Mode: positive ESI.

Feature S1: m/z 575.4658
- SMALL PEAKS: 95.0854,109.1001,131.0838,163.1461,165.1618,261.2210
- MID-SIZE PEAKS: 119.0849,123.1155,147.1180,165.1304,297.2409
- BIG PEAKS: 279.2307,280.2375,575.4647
Tentative composition C36H63O5+. This ion alone may not settle the call. (p = 0.89). tR 474 s.
Assigned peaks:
m/z 575.4647 precursor
m/z 297.2409 C18H33O3+
m/z 279.2307 C18H31O2+
m/z 261.2210 C18H29O+
m/z 119.0849 C9H11+
m/z 95.0854 C7H11+

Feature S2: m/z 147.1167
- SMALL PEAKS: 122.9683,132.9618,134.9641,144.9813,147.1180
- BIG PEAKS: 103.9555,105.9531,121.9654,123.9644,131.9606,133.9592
Tentative composition C11H15+. Possibly formed in the source. Some main peaks are unassigned, so the spectrum may be mixed. tR 473 s.

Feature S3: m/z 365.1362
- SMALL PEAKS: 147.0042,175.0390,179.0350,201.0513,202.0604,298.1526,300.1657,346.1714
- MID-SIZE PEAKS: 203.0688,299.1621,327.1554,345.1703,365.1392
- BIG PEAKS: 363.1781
Tentative composition C20H22NaO5+. This ion alone may not settle the call. Some main peaks are unassigned, so the spectrum may be mixed. tR 453 s.

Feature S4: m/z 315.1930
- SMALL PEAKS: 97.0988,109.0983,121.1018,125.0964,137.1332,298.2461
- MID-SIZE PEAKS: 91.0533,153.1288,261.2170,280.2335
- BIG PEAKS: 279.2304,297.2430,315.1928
Low-mass fragments fit 137.1332 C10H17+, 125.0964 C8H13O+, 121.1018 C9H13+, 91.0533 C7H7+. Formula: undetermined. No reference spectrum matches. tR 480 s.

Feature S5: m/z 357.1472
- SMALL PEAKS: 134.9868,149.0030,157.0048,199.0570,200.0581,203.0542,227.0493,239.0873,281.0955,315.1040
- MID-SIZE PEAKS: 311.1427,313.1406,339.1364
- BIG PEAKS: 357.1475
Precursor loses H2O to 339.1364, CH2O2 to 311.1427. Formula: undetermined. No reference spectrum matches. tR 436 s.

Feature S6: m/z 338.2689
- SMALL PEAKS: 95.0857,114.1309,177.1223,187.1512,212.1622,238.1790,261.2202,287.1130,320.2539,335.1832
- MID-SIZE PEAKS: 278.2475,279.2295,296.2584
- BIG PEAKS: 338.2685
Composition C20H36NO3+; not identified further. tR 473 s.

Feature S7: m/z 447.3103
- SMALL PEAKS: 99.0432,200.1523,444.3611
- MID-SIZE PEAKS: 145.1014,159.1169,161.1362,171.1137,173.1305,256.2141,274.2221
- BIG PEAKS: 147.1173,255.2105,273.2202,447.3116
Low-mass fragments fit 159.1169 C12H15+, 147.1173 C11H15+, 145.1014 C11H13+. Formula: undetermined. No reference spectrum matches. tR 448 s.

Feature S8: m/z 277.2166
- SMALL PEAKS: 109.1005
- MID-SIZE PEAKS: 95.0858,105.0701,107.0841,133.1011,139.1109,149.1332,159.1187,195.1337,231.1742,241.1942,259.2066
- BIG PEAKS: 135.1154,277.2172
Composition C18H29O2+; not identified further. (p = 1.00). tR 436 s.
Assigned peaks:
m/z 277.2172 precursor
m/z 259.2066 C18H27O+
m/z 241.1942 C18H25+
m/z 231.1742 C16H23O+
m/z 149.1332 C11H17+
m/z 139.1109 C9H15O+
m/z 133.1011 C10H13+
m/z 109.1005 C8H13+
m/z 105.0701 C8H9+
m/z 95.0858 C7H11+

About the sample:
Organism or sample type: Homo sapiens
Mass spectrometer: maXis
Study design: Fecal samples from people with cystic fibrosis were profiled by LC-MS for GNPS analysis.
Material: feces
Clinical group: cystic fibrosis
Study: CF Fecal study
